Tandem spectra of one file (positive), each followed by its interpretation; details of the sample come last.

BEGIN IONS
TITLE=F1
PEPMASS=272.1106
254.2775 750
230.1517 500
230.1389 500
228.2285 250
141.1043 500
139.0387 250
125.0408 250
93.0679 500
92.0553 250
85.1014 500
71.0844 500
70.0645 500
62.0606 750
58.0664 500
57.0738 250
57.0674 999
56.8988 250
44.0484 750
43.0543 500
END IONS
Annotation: Best ion formula, uncertain: C10H19NNaO6+. This ion alone may not settle the call. The spectrum may be mixed. Retention time: 2.2 min.
Peak assignments: 139.0387 = C7H7O3+; 85.1014 = C6H13+; 71.0844 = C5H11+; 70.0645 = C4H8N+; 62.0606 = C2H8NO+; 58.0664 = C3H8N+; 44.0484 = C2H6N+; 43.0543 = C3H7+

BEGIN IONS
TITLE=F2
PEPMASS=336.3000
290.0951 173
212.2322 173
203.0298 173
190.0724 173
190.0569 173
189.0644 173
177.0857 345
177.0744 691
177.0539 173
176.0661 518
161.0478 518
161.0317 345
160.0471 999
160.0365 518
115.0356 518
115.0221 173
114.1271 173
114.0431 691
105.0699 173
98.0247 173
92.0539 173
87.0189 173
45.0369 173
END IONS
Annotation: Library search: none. No confident formula. By mass alone: 114.1271 C7H16N+, 105.0699 C8H9+, 98.0247 C4H4NO2+. The spectrum may be mixed. Retention time: 2.2 min.

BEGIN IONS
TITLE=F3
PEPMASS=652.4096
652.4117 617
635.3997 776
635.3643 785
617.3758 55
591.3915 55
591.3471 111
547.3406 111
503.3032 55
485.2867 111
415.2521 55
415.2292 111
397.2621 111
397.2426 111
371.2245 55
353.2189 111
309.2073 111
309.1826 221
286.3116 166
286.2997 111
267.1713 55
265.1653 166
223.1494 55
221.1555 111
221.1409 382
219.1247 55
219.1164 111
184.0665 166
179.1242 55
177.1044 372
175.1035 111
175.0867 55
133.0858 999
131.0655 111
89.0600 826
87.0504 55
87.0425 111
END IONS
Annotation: Best ion formula, uncertain: C28H62NO15+. Class: Organooxygen compounds. Retention time: 2.2 min.
Peak assignments: 652.4117 = precursor; 617.3758 = C28H57O14+; 503.3032 = C22H47O12+; 415.2521 = C18H39O10+; 371.2245 = C16H35O9+; 309.2073 = C18H29O4+; 309.1826 = C21H25O2+; 286.3116 = C18H40NO+; 265.1653 = C12H25O6+; 223.1494 = C17H19+; 219.1164 = C17H15+; 133.0858 = C6H13O3+; 89.0600 = C4H9O2+; 87.0425 = C4H7O2+

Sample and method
Species: Homo sapiens
Acquired on: ABI Sciex 6600 TripleTOF
Material: Cultured cells
Genotype: wild type
Strain: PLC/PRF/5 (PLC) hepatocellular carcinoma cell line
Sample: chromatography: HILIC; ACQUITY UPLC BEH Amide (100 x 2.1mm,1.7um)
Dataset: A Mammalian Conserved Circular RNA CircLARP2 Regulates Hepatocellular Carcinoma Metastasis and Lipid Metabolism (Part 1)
